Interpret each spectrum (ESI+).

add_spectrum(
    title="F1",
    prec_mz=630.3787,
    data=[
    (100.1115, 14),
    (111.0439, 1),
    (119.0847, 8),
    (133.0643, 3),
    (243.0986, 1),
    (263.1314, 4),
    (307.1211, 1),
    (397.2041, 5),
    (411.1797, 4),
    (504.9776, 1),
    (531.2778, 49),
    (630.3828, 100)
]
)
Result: Formula candidates: C39H52NO6+ (81% of fragment height). Fragments with one fitting formula: 119.0847 C9H11+, 100.1115 C6H14N+. Retention time: 3.1 min.

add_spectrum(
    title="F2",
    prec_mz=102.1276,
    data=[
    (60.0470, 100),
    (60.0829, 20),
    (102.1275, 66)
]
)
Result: Best ion formula, uncertain: C6H16N+. Retention time: 3.1 min.

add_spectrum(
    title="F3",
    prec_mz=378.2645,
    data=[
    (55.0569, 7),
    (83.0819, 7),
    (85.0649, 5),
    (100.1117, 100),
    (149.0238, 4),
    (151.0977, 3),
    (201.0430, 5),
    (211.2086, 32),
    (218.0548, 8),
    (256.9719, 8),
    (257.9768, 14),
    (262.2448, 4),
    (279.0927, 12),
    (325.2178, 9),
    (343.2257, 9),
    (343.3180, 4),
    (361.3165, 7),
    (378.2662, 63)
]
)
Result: Best ion formula, uncertain: C22H36NO4+. A better scan would help confirm this. Retention time: 3.1 min.
Peaks: 85.0649 = C5H9O+ | 100.1117 = C6H14N+ | 149.0238 = C8H5O3+ | 325.2178 = C22H29O2+ (loss of 2 H2O + NH3) | 343.2257 = C22H31O3+ (loss of H2O + NH3) | 378.2662 = C22H36NO4+ precursor

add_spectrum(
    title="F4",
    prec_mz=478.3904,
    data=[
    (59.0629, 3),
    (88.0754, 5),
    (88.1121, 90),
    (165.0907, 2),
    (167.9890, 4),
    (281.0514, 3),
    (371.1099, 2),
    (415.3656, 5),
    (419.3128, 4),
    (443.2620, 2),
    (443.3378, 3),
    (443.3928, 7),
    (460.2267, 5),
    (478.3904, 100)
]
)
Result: Best ion formula, uncertain: C29H52NO4+. Retention time: 3.1 min.
Peaks: 88.0754 = C4H10NO+ | 88.1121 = C5H14N+ | 419.3128 = C26H43O4+ (loss of C3H9N) | 478.3904 = C29H52NO4+ precursor

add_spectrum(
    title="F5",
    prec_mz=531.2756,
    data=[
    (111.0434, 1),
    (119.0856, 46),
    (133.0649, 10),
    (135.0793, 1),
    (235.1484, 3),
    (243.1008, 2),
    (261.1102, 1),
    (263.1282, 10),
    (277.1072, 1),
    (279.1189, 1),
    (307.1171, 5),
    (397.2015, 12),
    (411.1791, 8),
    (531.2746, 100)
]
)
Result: Best ion formula, uncertain: C33H39O6+. Another ion of the same compound would help confirm this. Retention time: 3.1 min.
Peaks: 119.0856 = C9H11+ | 133.0649 = C9H9O+ | 235.1484 = C18H19+ | 243.1008 = C15H15O3+ | 263.1282 = C15H19O4+ | 307.1171 = C16H19O6+ | 397.2015 = C24H29O5+ | 411.1791 = C24H27O6+ | 531.2746 = C33H39O6+ precursor

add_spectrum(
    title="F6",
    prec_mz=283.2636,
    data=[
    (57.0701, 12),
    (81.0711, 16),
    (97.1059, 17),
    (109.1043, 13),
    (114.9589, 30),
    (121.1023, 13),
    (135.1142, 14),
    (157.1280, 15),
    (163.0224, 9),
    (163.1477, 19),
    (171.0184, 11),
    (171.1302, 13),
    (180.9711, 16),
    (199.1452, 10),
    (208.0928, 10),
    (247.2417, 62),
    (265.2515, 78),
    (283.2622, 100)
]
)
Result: The ion is C18H35O2+. Retention time: 3.1 min.

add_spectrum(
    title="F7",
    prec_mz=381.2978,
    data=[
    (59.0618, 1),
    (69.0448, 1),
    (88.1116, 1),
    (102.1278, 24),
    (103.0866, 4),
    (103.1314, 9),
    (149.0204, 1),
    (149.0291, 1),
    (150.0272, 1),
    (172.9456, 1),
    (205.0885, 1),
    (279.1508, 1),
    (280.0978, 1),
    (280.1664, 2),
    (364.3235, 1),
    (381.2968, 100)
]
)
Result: The ion is C21H42NaO4+. Another ion of the same compound would help confirm this. Retention time: 3.1 min.

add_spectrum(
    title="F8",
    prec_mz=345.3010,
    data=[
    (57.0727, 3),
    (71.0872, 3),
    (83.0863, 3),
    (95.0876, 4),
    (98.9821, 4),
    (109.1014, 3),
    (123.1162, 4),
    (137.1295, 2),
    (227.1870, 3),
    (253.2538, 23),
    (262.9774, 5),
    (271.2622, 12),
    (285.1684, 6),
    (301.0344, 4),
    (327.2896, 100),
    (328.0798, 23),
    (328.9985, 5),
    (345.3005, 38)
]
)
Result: The ion is C20H41O4+. A better scan would help confirm this. Retention time: 3.2 min.
Peaks: 123.1162 = C9H15+ | 253.2538 = C17H33O+ (loss of C3H8O3) | 271.2622 = C17H35O2+ (loss of C3H6O2) | 327.2896 = C20H39O3+ (loss of H2O) | 345.3005 = C20H41O4+ precursor

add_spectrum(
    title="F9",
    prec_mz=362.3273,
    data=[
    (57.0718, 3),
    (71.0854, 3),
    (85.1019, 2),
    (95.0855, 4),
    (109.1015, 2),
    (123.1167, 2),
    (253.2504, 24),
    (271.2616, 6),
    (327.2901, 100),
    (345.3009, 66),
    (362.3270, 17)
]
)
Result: Likely the lipid MG 17:0 (C20H40O4, [M+NH4]+). Retention time: 3.2 min.
Peaks: 271.2616 = C17H35O2+ (loss of C3H9NO2) | 327.2901 = C20H39O3+ (loss of H2O + NH3) | 345.3009 = C20H41O4+ (loss of NH3) | 362.3270 = C20H44NO4+ precursor

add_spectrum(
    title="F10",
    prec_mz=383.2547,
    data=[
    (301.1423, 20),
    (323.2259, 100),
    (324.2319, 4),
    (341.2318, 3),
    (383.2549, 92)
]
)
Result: Best ion formula, uncertain: C20H40KO4+. Another ion of the same compound would help confirm this. Retention time: 3.2 min.

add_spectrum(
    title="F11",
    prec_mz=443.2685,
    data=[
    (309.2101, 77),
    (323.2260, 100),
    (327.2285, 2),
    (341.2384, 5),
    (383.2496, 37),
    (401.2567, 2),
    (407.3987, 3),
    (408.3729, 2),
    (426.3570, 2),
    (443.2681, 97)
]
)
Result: Formula candidates: C20H45O6P2+ (75% of fragment height). The first would be C20H44O6P2 as [M+H]+. Assuming C20H45O6P2+: fragments: 383.2496 C18H41O4P2+, 341.2384 C16H39O3P2+. Retention time: 3.2 min.

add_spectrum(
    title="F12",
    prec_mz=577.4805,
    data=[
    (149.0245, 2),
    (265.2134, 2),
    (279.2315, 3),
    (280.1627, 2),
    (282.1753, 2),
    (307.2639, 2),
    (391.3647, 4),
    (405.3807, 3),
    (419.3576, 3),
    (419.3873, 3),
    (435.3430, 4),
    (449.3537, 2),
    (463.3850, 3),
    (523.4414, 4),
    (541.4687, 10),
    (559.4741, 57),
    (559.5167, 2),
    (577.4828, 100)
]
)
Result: Best ion formula, uncertain: C36H65O5+. A better scan would help confirm this. Retention time: 3.2 min.
Peaks: 279.2315 = C18H31O2+ | 419.3873 = C28H51O2+ | 559.4741 = C36H63O4+ (loss of H2O) | 577.4828 = C36H65O5+ precursor

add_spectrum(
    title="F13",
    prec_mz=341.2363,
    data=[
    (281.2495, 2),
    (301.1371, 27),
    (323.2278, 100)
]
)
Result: Formula candidates: C17H33N4OS+ (57% of fragment height). Retention time: 3.3 min.

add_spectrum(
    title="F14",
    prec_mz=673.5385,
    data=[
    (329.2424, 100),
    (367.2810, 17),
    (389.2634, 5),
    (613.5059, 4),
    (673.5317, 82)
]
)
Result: Formula candidates: C37H73N2O8+ (90% of fragment height). Retention time: 3.3 min.

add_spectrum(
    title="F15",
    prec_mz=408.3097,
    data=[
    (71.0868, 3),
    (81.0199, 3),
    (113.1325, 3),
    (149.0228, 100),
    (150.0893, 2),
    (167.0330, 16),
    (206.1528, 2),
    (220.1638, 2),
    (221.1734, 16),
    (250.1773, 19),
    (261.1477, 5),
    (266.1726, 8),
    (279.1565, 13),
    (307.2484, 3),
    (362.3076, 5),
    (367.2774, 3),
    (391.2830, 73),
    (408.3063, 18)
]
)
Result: Ion C24H42NO4+, likely [M+NH4]+ of C24H38O4; structure open. Retention time: 3.3 min.
Chance of each structure for C24H38O4 [M+NH4]+: Bis(2-ethylhexyl) terephthalate, CCCCC(CC)COC(=O)c1ccc(C(=O)OCC(CC)CCCC)cc1, p=0.30 | bis(2-ethylhexyl) benzene-1,3-dicarboxylate, CCCCC(CC)COC(=O)c1cccc(C(=O)OCC(CC)CCCC)c1, p=0.09 | dioctyl benzene-1,4-dicarboxylate, CCCCCCCCOC(=O)c1ccc(C(=O)OCCCCCCCC)cc1, p=0.06 | bis(6-methylheptyl) benzene-1,3-dicarboxylate, CC(C)CCCCCOC(=O)c1cccc(C(=O)OCCCCCC(C)C)c1, p=0.04 | dioctyl benzene-1,3-dicarboxylate, CCCCCCCCOC(=O)c1cccc(C(=O)OCCCCCCCC)c1, p=0.04 | something else, p=0.47
Peaks: 149.0228 = C8H5O3+ | 167.0330 = C8H7O4+ | 221.1734 = C11H25O4+ | 391.2830 = C24H39O4+ (loss of NH3) | 408.3063 = C24H42NO4+ precursor

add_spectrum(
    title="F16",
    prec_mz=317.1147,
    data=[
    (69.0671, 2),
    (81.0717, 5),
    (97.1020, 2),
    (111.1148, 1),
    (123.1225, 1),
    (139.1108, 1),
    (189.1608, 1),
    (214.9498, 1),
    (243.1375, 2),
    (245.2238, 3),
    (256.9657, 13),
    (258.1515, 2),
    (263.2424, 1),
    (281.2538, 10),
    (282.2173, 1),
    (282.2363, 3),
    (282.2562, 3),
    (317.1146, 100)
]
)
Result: Best ion formula, uncertain: C16H22KO4+. Another ion of the same compound would help confirm this. Retention time: 3.4 min.

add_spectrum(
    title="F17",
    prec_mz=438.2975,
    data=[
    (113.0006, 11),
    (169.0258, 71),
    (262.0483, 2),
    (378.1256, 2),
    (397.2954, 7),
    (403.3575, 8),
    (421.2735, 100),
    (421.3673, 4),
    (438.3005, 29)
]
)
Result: Formula candidates: C21H45NO6P+ (69% of fragment height). Assuming C21H45NO6P+: fragments: 421.2735 C21H42O6P+, 169.0258 C4H10O5P+, 113.0006 CH6O4P+. Retention time: 3.4 min.

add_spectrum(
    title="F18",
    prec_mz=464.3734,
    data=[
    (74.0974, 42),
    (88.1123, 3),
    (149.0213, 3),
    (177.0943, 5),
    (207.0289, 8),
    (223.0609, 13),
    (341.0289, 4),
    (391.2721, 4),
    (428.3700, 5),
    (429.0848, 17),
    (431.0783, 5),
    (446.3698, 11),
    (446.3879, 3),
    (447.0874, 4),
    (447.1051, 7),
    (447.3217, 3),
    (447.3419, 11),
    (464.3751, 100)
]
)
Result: Best ion formula, uncertain: C28H50NO4+. A better scan would help confirm this. Retention time: 3.4 min.

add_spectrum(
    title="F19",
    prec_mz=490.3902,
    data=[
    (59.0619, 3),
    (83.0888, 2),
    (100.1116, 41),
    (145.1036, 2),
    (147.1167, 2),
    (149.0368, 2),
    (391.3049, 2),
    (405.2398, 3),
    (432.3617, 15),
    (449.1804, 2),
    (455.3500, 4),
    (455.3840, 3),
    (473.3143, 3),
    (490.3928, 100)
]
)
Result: Formula candidates: C30H52NO4+ (51% of fragment height). The first would be C30H51NO4 as [M+H]+. Assuming C30H52NO4+: assigned ions: 455.3500 C30H47O3+, 147.1167 C11H15+, 100.1116 C6H14N+. Retention time: 3.4 min.

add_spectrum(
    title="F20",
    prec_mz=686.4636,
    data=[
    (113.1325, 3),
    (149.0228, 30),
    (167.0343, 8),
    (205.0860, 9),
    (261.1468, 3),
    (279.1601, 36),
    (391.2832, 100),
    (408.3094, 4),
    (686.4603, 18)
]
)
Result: Best ion formula, uncertain: C40H64NO8+. Another ion of the same compound would help confirm this. Retention time: 3.4 min.
Peaks: 149.0228 = C8H5O3+ | 167.0343 = C8H7O4+ | 205.0860 = C12H13O3+ | 279.1601 = C16H23O4+ | 391.2832 = C24H39O4+ | 408.3094 = C24H42NO4+ | 686.4603 = C40H64NO8+ precursor

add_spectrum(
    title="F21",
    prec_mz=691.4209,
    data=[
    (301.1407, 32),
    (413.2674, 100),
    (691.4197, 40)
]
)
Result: Best ion formula, uncertain: C40H60NaO8+. A better scan would help confirm this. Retention time: 3.4 min.
Peaks: 301.1407 = C16H22NaO4+ | 691.4197 = C40H60NaO8+ precursor

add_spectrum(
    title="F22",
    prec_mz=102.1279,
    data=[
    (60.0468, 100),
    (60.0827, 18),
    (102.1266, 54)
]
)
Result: Best ion formula, uncertain: C6H16N+. Retention time: 3.4 min.

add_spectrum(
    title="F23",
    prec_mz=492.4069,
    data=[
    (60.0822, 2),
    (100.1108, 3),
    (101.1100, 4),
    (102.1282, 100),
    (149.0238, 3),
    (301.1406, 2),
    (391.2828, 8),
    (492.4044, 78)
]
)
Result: Best ion formula, uncertain: C30H54NO4+. Retention time: 3.5 min.
Peaks: 391.2828 = C24H39O4+ | 492.4044 = C30H54NO4+ precursor

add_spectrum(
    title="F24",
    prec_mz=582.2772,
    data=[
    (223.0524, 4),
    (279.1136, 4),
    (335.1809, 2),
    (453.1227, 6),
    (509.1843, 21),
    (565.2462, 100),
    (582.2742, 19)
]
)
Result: Best ion formula, uncertain: C29H46NO7P2+. Retention time: 3.5 min.
Peaks: 223.0524 = C11H12O3P+ | 453.1227 = C21H27O7P2+ | 509.1843 = C25H35O7P2+ (loss of C4H11N) | 565.2462 = C29H43O7P2+ (loss of NH3) | 582.2742 = C29H46NO7P2+ precursor

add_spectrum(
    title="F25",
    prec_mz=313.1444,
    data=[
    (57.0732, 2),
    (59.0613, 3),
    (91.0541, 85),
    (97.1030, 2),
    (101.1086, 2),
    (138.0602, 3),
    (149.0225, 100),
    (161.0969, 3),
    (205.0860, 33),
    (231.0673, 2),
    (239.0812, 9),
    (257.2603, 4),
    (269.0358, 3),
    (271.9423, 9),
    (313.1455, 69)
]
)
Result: [M+H]+ of C19H20O4; probably Benzyl butyl phthalate, CCCCOC(=O)c1ccccc1C(=O)OCc1ccccc1 or a near isomer. Retention time: 3.5 min.
Chance of each structure for C19H20O4 [M+H]+: Benzyl butyl phthalate, CCCCOC(=O)c1ccccc1C(=O)OCc1ccccc1, p=0.71 | something else, p=0.29
Peaks: 91.0541 = C7H7+ | 149.0225 = C8H5O3+ | 205.0860 = C12H13O3+ | 313.1455 = C19H21O4+ precursor

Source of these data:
Sample metadata: run type: pooled QC
Project: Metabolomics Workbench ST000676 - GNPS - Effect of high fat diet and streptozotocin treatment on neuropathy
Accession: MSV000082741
